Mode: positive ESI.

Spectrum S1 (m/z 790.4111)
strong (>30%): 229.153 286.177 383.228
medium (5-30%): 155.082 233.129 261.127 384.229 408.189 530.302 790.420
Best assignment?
[M+H]+ of C41H55N7O9; probably CCC(C)C(NC(=O)C1CCCN1C(=O)CNC(=O)C1CCCN1C(=O)C(Cc1ccccc1)NC(=O)C1CCCN1C(=O)C(N)Cc1ccc(O)cc1)C(=O)O or a near isomer. RT 181 s.
Peak assignments: 790.420 = precursor; 261.127 = C19H17O+; 233.129 = C13H17N2O2+; 229.153 = C11H21N2O3+; 155.082 = C7H11N2O2+
Candidates for C41H55N7O9 [M+H]+, with the chance of each: CCC(C)C(NC(=O)C1CCCN1C(=O)CNC(=O)C1CCCN1C(=O)C(Cc1ccccc1)NC(=O)C1CCCN1C(=O)C(N)Cc1ccc(O)cc1)C(=O)O: 0.71; none of these: 0.29

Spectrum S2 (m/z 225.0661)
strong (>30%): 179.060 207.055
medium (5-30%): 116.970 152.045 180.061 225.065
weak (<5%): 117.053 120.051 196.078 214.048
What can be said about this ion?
[M+H]+ of C13H8N2O2; probably phenazine-1-carboxylic acid, O=C(O)c1cccc2nc3ccccc3nc12 or a near isomer. A better scan would help confirm this. RT 181 s.
Peak assignments: 225.065 = precursor; 207.055 = C13H7N2O+ loss of H2O; 179.060 = C12H7N2+ loss of CH2O2
Candidates for C13H8N2O2 [M+H]+, with the chance of each: phenazine-1-carboxylic acid, O=C(O)c1cccc2nc3ccccc3nc12: 0.23; none of these: 0.77

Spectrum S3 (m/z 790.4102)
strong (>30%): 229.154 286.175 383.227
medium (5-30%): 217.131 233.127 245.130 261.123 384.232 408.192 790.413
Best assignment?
[M+H]+ of C41H55N7O9; probably CCC(C)C(NC(=O)C1CCCN1C(=O)CNC(=O)C1CCCN1C(=O)C(Cc1ccccc1)NC(=O)C1CCCN1C(=O)C(N)Cc1ccc(O)cc1)C(=O)O or a near isomer. RT 183 s.
Peak assignments: 790.413 = precursor; 261.123 = C14H17N2O3+; 229.154 = C11H21N2O3+
Candidates for C41H55N7O9 [M+H]+, with the chance of each: CCC(C)C(NC(=O)C1CCCN1C(=O)CNC(=O)C1CCCN1C(=O)C(Cc1ccccc1)NC(=O)C1CCCN1C(=O)C(N)Cc1ccc(O)cc1)C(=O)O: 0.71; none of these: 0.29

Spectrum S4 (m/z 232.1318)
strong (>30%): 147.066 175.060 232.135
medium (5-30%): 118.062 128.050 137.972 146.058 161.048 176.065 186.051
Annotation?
Tentative composition C14H18NO2+. A better scan would help confirm this. RT 212 s.

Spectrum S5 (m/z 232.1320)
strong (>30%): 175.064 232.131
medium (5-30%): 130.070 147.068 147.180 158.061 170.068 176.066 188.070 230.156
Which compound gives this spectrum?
Tentative composition C14H18NO2+. RT 214 s.

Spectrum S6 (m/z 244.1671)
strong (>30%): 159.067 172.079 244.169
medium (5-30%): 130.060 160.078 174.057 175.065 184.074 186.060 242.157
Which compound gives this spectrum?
Ion C16H22NO+, likely [M+H]+ of C16H21NO; structure open. RT 218 s.

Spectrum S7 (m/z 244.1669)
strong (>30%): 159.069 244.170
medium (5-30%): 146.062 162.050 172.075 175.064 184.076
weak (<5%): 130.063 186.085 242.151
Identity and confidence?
Ion C16H22NO+, likely [M+H]+ of C16H21NO; structure open. RT 224 s.
Peak assignments: 244.170 = precursor; 172.075 = C11H10NO+ loss of C5H12; 146.062 = C9H8NO+ loss of C7H14

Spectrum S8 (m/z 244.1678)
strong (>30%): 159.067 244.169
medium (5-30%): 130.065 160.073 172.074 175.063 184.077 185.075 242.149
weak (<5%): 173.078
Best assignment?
Tentative composition C16H22NO+. A better scan would help confirm this. RT 231 s.
Peak assignments: 244.169 = precursor; 172.074 = C11H10NO+ loss of C5H12; 130.065 = C9H8N+

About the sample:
Organism or sample type: Pseudomonas aeruginosa
Instrument: microTOF LC
Study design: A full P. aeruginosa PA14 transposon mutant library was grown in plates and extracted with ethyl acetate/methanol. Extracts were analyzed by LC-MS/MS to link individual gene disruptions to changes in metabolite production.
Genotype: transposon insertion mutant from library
Extract: ethyl acetate/methanol
Strain: PA14
Title: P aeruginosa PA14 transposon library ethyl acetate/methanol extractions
